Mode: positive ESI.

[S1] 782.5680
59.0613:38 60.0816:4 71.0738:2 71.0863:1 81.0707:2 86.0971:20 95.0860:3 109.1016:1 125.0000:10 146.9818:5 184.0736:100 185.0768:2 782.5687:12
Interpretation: Best ion formula, uncertain: C44H81NO8P+. It comes off at 952 s.

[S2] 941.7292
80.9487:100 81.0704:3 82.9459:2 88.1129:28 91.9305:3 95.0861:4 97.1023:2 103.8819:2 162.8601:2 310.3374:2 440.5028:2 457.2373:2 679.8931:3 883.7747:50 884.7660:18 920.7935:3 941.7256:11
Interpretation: Best ion formula, uncertain: C54H101O12+. This ion alone may not settle the call. Some main peaks are unassigned, so the spectrum may be mixed. It comes off at 1027 s.

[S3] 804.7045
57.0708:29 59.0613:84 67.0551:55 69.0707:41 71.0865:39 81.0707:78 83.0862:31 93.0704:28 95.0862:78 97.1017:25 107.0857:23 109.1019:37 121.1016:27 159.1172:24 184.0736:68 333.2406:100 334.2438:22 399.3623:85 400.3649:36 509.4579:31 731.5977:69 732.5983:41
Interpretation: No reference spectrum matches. No confident formula. Low-mass fragments fit 95.0862 C7H11+, 81.0707 C6H9+, 69.0707 C5H9+, 67.0551 C5H7+, 59.0613 C2H7N2+. It comes off at 945 s.

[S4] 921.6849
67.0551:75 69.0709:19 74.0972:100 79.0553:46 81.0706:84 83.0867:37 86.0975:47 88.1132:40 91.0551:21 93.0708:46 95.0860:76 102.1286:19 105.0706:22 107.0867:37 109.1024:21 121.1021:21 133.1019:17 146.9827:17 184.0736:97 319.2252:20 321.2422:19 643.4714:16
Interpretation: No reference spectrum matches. No confident formula. Low-mass fragments fit 95.0860 C7H11+, 86.0975 C5H12N+, 81.0706 C6H9+, 74.0972 C4H12N+, 67.0551 C5H7+. It comes off at 917 s.

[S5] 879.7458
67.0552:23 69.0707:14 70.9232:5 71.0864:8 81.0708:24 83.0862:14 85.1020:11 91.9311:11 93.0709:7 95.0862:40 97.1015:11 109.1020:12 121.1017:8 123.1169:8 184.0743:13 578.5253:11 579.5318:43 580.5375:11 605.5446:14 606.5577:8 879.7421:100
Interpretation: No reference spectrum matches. No confident formula. Low-mass fragments fit 95.0862 C7H11+, 83.0862 C6H11+, 81.0708 C6H9+, 69.0707 C5H9+, 67.0552 C5H7+. It comes off at 1104 s.

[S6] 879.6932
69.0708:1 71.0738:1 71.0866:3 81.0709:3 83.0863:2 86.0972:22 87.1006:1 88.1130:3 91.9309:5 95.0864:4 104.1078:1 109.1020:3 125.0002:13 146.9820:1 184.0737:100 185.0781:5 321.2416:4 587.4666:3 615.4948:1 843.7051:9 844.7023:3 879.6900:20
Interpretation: Ion C51H96N2O7P+, likely [M+H]+ of C51H95N2O7P; structure open. It comes off at 905 s.

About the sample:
Organism or sample type: Homo sapiens
Mass spectrometer: Q-Exactive
Preparation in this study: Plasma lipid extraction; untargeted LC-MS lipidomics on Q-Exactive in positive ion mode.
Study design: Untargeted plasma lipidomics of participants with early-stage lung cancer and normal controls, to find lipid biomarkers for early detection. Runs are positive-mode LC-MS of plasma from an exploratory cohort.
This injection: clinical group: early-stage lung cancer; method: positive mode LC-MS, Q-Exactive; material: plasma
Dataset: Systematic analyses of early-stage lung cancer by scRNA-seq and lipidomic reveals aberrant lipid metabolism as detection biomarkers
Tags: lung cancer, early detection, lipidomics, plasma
